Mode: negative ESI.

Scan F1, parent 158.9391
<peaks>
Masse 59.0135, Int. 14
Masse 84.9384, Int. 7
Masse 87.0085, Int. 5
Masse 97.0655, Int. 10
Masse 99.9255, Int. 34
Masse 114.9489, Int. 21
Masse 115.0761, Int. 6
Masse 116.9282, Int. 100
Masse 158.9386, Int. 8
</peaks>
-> Reads as inorganic or metal-containing ion. Retention time: 377 s. Collision energy 35.

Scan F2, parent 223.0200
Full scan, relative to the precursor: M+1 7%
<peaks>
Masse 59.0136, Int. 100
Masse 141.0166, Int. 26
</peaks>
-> Likely salt cluster ion: C6H9O6Na2-. Retention time: 377 s. Collision energy 35.

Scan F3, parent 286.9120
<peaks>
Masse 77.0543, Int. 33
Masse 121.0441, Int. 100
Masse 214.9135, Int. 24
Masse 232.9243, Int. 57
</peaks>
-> Reads as inorganic or metal-containing ion. A better scan would help confirm this. Retention time: 377 s. Collision energy 35.

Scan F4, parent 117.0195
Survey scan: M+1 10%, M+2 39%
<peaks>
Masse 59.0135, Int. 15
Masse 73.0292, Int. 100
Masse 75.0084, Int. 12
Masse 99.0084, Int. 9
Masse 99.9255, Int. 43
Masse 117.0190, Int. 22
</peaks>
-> Precursor loses C2H2O to 75.0084, CO2 to 73.0292. Tentatively Succinic acid, O=C(O)CCC(=O)O (C4H6O4, [M-H]-). Retention time: 379 s. Collision energy 35.
Chance of each structure for C4H6O4 [M-H]-: 0.63 Succinic acid, O=C(O)CCC(=O)O; 0.37 not listed

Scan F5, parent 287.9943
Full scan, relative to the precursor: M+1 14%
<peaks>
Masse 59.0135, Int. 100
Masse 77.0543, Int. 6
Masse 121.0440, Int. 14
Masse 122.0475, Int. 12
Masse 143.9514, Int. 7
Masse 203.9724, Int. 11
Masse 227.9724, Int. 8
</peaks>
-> By mass alone: 59.0135 C2H3O2-. Formula candidates: C8H8N3O5P2- (score 0.43, explains 69%). Retention time: 379 s. Collision energy 35.

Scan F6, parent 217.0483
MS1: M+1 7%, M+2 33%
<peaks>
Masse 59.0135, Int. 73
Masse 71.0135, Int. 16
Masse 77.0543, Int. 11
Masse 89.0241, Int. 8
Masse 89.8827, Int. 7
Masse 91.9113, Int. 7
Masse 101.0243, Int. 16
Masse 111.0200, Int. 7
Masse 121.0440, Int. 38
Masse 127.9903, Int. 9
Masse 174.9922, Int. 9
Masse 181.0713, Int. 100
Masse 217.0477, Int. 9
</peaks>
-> Precursor loses HCl to 181.0713. [M+Cl]- of C6H14O6; a weak lead is Mannitol, OCC(O)C(O)C(O)C(O)CO or something close to it. Likely class: Organooxygen compounds. Retention time: 381 s. Collision energy 35.
Chance of each structure for C6H14O6 [M+Cl]-: 0.58 Mannitol, OCC(O)C(O)C(O)C(O)CO; 0.08 1-methoxypentane-1,2,3,4,5-pentol, COC(O)C(O)C(O)C(O)CO; 0.07 1-(2-hydroxyethoxy)butane-1,2,3,4-tetrol, OCCOC(O)C(O)C(O)CO; 0.06 3-[(1S)-1,2-dihydroxyethoxy]butane-1,2,4-triol, OCC(O)OC(CO)C(O)CO; 0.05 3-(hydroxymethyl)pentane-1,2,3,4,5-pentol, OCC(O)C(O)(CO)C(O)CO; 0.16 not listed

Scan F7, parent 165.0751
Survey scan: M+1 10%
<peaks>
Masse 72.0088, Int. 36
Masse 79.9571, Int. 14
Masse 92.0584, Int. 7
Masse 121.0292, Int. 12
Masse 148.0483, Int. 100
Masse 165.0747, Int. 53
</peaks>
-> Precursor loses NH3 to 148.0483. Retention time: 381 s. Collision energy 35.

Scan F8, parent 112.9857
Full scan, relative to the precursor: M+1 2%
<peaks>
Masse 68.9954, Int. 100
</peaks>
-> Precursor loses CO2 to 68.9954. Likely Trifluoroacetic acid, O=C(O)C(F)(F)F (C2HF3O2, [M-H]-). Likely class: Carboxylic acids and derivatives. A better scan would help confirm this. Retention time: 381 s. Collision energy 35.
Chance of each structure for C2HF3O2 [M-H]-: 0.77 Trifluoroacetic acid, O=C(O)C(F)(F)F; 0.23 not listed

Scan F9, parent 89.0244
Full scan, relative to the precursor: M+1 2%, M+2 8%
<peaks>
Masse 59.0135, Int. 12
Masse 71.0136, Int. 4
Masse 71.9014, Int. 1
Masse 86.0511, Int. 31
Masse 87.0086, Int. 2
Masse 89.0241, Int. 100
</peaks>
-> Precursor loses H2O to 71.0136, CH2O to 59.0135. The ion is C3H5O3-. May be an in-source fragment. Retention time: 382 s. Collision energy 35.

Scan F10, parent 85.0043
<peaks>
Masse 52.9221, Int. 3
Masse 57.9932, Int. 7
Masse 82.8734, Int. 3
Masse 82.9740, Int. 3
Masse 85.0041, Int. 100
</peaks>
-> Precursor loses HCN to 57.9932. Likely formula C2H2N2O2 ([M-H]-, ion C2HN2O2-). Retention time: 382 s. Collision energy 35.

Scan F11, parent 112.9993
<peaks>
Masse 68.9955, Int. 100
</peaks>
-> Best ion formula, uncertain: C3HN2O3-. A better scan would help confirm this. Much of the strong signal is not assigned to this ion. The spectrum may be mixed. Retention time: 382 s. Collision energy 35.

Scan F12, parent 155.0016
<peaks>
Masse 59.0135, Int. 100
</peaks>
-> Best ion formula, uncertain: C3H7O5S-. This spectrum alone may not be enough to confirm it. Retention time: 383 s. Collision energy 35.
Chance of each structure for C3H8O5S [M-H]-: 0.45 LLQ, O=S(=O)(O)CC(O)CO; 0.03 2,2-dihydroxypropane-1-sulfonic acid, CC(O)(O)CS(=O)(=O)O; 0.52 not listed

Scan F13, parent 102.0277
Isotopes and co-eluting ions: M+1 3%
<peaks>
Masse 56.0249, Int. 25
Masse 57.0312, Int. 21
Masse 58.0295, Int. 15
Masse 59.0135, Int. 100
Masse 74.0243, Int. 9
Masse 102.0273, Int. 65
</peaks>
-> Unassigned. Retention time: 383 s. Collision energy 35.

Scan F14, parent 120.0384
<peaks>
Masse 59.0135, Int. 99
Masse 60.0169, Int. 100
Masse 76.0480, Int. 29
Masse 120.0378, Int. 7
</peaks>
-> Precursor loses CO2 to 76.0480, C2H4O2 to 60.0169. Retention time: 383 s. Collision energy 35.

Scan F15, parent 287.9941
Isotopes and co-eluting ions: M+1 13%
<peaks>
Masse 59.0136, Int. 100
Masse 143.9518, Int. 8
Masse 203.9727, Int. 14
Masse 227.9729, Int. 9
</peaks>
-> By mass alone: 59.0136 C2H3O2-. Formula candidates: C8H8N3O5P2- (score 0.23, explains 95%). Retention time: 384 s. Collision energy 35.

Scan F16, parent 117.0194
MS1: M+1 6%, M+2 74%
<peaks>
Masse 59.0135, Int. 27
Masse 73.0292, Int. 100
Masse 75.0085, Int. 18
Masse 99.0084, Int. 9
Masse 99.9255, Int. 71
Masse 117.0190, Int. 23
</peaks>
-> Precursor loses C2H2O to 75.0085, CO2 to 73.0292. Tentatively Succinic acid, O=C(O)CCC(=O)O (C4H6O4, [M-H]-). Retention time: 384 s. Collision energy 35.
Chance of each structure for C4H6O4 [M-H]-: 0.63 Succinic acid, O=C(O)CCC(=O)O; 0.37 not listed

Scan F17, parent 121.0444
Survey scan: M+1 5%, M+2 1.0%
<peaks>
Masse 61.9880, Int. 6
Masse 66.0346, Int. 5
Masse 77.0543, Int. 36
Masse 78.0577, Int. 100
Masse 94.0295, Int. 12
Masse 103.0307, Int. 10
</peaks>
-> Precursor loses CO2 to 77.0543. Retention time: 385 s. Collision energy 35.

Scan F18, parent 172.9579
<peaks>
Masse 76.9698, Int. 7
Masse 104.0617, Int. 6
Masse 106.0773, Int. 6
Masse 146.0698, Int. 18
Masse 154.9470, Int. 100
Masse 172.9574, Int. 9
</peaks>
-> Reads as inorganic or metal-containing ion. The spectrum may be mixed. Retention time: 386 s. Collision energy 35.

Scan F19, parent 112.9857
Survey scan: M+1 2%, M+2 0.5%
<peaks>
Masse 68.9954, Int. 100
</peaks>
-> Precursor loses CO2 to 68.9954. Likely Trifluoroacetic acid, O=C(O)C(F)(F)F (C2HF3O2, [M-H]-). Likely class: Carboxylic acids and derivatives. A better scan would help confirm this. Retention time: 386 s. Collision energy 35.
Chance of each structure for C2HF3O2 [M-H]-: 0.77 Trifluoroacetic acid, O=C(O)C(F)(F)F; 0.23 not listed

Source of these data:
Species: Homo sapiens
Acquired on: Thermo Orbitrap Fusion Lumos Tribrid
Clinical group: leukemia
Method: HILIC negative mode
Material: pre-infusion CD19 CAR-T cells
Run details: sample source: CAR-T cells; outcome: Long term responders
Study: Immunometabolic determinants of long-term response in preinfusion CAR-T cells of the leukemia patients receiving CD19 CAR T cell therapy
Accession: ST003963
